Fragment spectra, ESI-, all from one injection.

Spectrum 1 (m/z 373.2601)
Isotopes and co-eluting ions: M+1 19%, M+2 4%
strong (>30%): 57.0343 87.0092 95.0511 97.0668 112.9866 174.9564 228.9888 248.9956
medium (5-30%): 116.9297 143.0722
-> Best ion formula, uncertain: C20H37O6-. Retention time: 289 s. CE 30.

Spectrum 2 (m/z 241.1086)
strong (>30%): 87.0094 [C3H3O3-] 153.0930 [C9H13O2- (C3H4O3 lost)] 173.0461 [C7H9O5- (C5H8 lost)] 197.1191 [C11H17O3- (CO2 lost)] 197.1553 241.1085 [precursor]
medium (5-30%): 57.0343 [C3H5O-] 59.0136 [C2H3O2-] 127.0411 [C6H7O3-] 157.0089
-> Best ion formula, uncertain: C12H17O5-. This spectrum alone may not be enough to confirm it. The spectrum may be mixed. Retention time: 289 s. CE 30.

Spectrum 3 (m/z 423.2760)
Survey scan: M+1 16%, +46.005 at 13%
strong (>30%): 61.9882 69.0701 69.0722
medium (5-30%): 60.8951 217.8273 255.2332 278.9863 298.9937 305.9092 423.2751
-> Best ion formula, uncertain: C24H39O6-. A better scan would help confirm this. Retention time: 289 s. CE 30.

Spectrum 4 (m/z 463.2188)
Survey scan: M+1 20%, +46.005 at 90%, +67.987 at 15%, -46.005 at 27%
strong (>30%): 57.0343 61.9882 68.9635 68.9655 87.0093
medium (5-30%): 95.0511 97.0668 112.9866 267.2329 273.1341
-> Fragments with one fitting formula: 87.0093 C3H3O3-, 57.0343 C3H5O-. Retention time: 289 s. CE 30.

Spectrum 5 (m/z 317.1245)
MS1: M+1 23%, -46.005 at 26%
strong (>30%): 57.0343 [C3H5O-] 87.0093 [C3H3O3-] 99.0462 [C5H7O2-] 112.9866 271.1179 [C13H19O6- (CH2O2 lost)]
medium (5-30%): 59.0136 [C2H3O2-] 61.9882 69.9102 113.0619 [C6H9O2-] 317.1244 [precursor]
-> Best ion formula, uncertain: C14H21O8-. This spectrum alone may not be enough to confirm it. Retention time: 297 s. CE 30.

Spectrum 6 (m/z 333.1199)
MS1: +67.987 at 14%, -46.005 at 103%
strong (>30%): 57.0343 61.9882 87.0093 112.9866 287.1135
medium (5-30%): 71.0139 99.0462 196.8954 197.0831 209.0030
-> Best ion formula, uncertain: C14H21O9-. Another ion of the same compound would help confirm this. Retention time: 297 s. CE 30.

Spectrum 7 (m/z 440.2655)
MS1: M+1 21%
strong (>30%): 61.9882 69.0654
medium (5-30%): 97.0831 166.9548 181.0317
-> Best ion formula, uncertain: C23H38NO7-. Retention time: 302 s. CE 30.

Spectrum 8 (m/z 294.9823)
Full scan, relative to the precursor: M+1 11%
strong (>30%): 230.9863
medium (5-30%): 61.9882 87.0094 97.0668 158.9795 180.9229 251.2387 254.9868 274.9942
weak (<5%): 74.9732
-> Likely inorganic or metal-containing ion. Retention time: 302 s. CE 30.

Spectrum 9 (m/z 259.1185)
strong (>30%): 59.0137 [C2H3O2-] 87.0094 [C3H3O3-] 259.1186 [precursor]
medium (5-30%): 57.0343 [C3H5O-] 99.0462 [C5H7O2-] 111.0827 143.0722 [C7H11O3-] 146.9396 154.9936 174.9996
-> Best ion formula, uncertain: C12H19O6-. The spectrum may be mixed. Retention time: 305 s. CE 30.

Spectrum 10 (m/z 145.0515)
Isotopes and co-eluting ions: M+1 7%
strong (>30%): 83.0507 [C5H7O- (CH2O3 lost)] 87.0094 [C3H3O3- (C3H6O lost)] 101.0618 [C5H9O2- (CO2 lost)]
medium (5-30%): 57.0344 [C3H5O- (C3H4O3 lost)] 115.9217 127.0410 [C6H7O3- (H2O lost)] 145.0515 [precursor]
-> Best ion formula, uncertain: C6H9O4-. Retention time: 306 s. CE 30.

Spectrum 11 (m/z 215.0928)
strong (>30%): 59.0136 [C2H3O2-] 171.1035 [C9H15O3- (CO2 lost)] 215.0928 [precursor]
medium (5-30%): 71.0140 [C3H3O2-] 87.0094 [C3H3O3-] 113.0618 [C6H9O2-] 125.0981 [C8H13O- (C2H2O4 lost)] 153.0929 [C9H13O2- (CH2O3 lost)] 153.1294 197.1188
-> Best ion formula, uncertain: C10H15O5-. The spectrum may be mixed. Retention time: 306 s. CE 30.

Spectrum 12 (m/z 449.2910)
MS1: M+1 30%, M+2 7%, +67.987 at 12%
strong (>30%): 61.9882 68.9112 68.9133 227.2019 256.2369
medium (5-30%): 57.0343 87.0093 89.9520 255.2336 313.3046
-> Best ion formula, uncertain: C26H41O6-. Some main peaks are unassigned, so the spectrum may be mixed. Retention time: 307 s. CE 30.

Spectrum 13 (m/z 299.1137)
strong (>30%): 59.0136 [C2H3O2-] 61.9881 87.0094 [C3H3O3-] 299.1139 [precursor]
medium (5-30%): 85.0300 [C4H5O2-] 99.0461 [C5H7O2-] 112.9865 113.0617 [C6H9O2-] 127.0410 [C6H7O3-] 184.9507
-> Best ion formula, uncertain: C14H19O7-. A better scan would help confirm this. The spectrum may be mixed. Retention time: 307 s. CE 30.

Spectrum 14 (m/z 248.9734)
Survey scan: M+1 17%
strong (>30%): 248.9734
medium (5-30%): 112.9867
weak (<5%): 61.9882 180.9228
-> Likely inorganic or metal-containing ion. A better scan would help confirm this. Retention time: 311 s. CE 30.

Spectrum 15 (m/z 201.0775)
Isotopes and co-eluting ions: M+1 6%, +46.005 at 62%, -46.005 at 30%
strong (>30%): 87.0094 [C3H3O3-] 113.0618 [C6H9O2- (C3H4O3 lost)] 139.1138 201.0775 [precursor]
medium (5-30%): 57.0343 [C3H5O-] 59.0136 [C2H3O2-] 99.0462 116.9295 157.0878 [C8H13O3- (CO2 lost)] 183.1034
-> Best ion formula, uncertain: C9H13O5-. Retention time: 312 s. CE 30.

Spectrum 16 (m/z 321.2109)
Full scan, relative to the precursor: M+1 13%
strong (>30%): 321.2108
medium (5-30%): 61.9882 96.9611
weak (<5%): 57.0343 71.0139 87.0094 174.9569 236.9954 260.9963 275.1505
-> Best ion formula, uncertain: C16H33O4S-. This spectrum alone may not be enough to confirm it. Retention time: 312 s. CE 30.

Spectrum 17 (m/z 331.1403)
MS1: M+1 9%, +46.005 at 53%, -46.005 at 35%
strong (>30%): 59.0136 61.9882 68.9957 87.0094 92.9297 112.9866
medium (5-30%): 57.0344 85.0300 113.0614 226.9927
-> Fragments with one fitting formula: 113.0614 C6H9O2-, 87.0094 C3H3O3-, 85.0300 C4H5O2-, 59.0136 C2H3O2-, 57.0344 C3H5O-. Retention time: 312 s. CE 30.

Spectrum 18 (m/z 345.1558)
strong (>30%): 87.0094 [C3H3O3-] 113.0618 [C6H9O2-] 280.9835 345.1558 [precursor]
medium (5-30%): 57.0343 [C3H5O-] 61.9882 95.0513 [C6H7O-] 97.0669 [C6H9O-] 99.0461 [C5H7O2-] 112.9865
-> Best ion formula, uncertain: C16H25O8-. This spectrum alone may not be enough to confirm it. The spectrum may be mixed. Retention time: 312 s. CE 30.

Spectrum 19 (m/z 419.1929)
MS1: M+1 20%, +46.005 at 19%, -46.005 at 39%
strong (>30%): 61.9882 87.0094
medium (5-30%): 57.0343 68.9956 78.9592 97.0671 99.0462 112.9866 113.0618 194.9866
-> Reads as magnesium adduct ion (MgC18H34NO6Cl-). Retention time: 314 s. CE 30.

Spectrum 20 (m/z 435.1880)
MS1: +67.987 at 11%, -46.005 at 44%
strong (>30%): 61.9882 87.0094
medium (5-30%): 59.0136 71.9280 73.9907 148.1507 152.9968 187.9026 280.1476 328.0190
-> Fragments with one fitting formula: 87.0094 C3H3O3-, 59.0136 C2H3O2-. Retention time: 314 s. CE 30.

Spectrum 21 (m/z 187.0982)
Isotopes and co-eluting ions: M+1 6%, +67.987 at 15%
strong (>30%): 125.0981 [C8H13O- (CH2O3 lost)] 187.0983 [precursor]
medium (5-30%): 59.0136 [C2H3O2-] 87.0094 [C3H3O3-] 99.9268 119.0359 [C4H7O4- (C5H8 lost)] 125.0617 [C7H9O2- (C2H6O2 lost)] 143.0722 [C7H11O3- (C2H4O lost)]
weak (<5%): 126.1016
-> Best ion formula, uncertain: C9H15O4-. This spectrum alone may not be enough to confirm it. Retention time: 317 s. CE 30.

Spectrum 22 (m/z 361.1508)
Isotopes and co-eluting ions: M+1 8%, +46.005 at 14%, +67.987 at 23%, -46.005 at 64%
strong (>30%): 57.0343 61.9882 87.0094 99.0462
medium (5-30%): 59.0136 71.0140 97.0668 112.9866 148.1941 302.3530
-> Fragments with one fitting formula: 87.0094 C3H3O3-, 71.0140 C3H3O2-, 59.0136 C2H3O2-, 57.0343 C3H5O-. Retention time: 317 s. CE 30.

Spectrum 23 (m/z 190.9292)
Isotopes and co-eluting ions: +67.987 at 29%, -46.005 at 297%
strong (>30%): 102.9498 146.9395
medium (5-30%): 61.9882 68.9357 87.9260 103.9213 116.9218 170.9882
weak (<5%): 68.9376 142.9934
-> Likely inorganic or metal-containing ion. Retention time: 317 s. CE 30.

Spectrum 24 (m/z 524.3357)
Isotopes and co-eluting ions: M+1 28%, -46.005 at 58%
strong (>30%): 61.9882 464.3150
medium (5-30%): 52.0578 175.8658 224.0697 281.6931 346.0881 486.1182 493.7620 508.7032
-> Losses from the precursor: C2H4O2 to 464.3150. Candidate ion formulas, none certain: C25H51NO8P- 0.73. Assuming C25H51NO8P-: fragment formulas: 464.3150 C23H47NO6P-, 224.0697 C7H15NO5P-. Retention time: 317 s. CE 30.

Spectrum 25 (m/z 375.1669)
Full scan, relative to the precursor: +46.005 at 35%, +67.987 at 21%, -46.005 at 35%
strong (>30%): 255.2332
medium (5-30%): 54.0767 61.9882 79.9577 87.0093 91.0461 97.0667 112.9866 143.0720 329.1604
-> Fragments with one fitting formula: 143.0720 C7H11O3-, 87.0093 C3H3O3-. Retention time: 317 s. CE 30.

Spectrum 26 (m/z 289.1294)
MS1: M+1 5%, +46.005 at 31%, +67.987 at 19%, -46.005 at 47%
strong (>30%): 87.0093 [C3H3O3-] 97.0668 [C6H9O-] 289.1292 [precursor]
medium (5-30%): 57.0343 [C3H5O-] 59.0136 [C2H3O2-] 59.9851 71.0139 [C3H3O2-] 87.0458 [C4H7O2-] 174.9570 185.0824 [C9H13O4-]
-> Best ion formula, uncertain: C13H21O7-. Retention time: 320 s. CE 30.

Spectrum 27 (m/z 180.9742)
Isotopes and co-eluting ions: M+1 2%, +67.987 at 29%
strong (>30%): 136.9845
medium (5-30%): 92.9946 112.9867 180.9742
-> Likely inorganic or metal-containing ion. Retention time: 324 s. CE 30.

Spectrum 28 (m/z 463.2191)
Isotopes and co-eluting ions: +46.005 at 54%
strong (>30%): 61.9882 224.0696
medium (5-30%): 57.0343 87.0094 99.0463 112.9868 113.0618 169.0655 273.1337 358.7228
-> Fragments with one fitting formula: 87.0094 C3H3O3-, 57.0343 C3H5O-. Retention time: 328 s. CE 30.

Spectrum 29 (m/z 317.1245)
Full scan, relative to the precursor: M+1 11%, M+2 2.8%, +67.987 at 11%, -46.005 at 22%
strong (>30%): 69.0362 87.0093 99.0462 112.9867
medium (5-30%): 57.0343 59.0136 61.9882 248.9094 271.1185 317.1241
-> Best ion formula, uncertain: C14H21O8-. This spectrum alone may not be enough to confirm it. Retention time: 330 s. CE 30.

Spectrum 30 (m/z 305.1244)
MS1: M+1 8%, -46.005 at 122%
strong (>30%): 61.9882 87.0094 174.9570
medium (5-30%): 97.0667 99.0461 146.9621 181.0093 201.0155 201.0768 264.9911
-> Best ion formula, uncertain: C13H21O8-. Another ion of the same compound would help confirm this. Some main peaks are unassigned, so the spectrum may be mixed. Retention time: 330 s. CE 30.

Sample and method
Organism or sample type: Homo sapiens
Mass spectrometer: Thermo Q Exactive Orbitrap
Preparation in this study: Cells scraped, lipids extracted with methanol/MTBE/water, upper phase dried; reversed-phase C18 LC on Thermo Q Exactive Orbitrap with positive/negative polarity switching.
Material: pancreatic cancer cells
Strain: MiaPaCa-2
Extract: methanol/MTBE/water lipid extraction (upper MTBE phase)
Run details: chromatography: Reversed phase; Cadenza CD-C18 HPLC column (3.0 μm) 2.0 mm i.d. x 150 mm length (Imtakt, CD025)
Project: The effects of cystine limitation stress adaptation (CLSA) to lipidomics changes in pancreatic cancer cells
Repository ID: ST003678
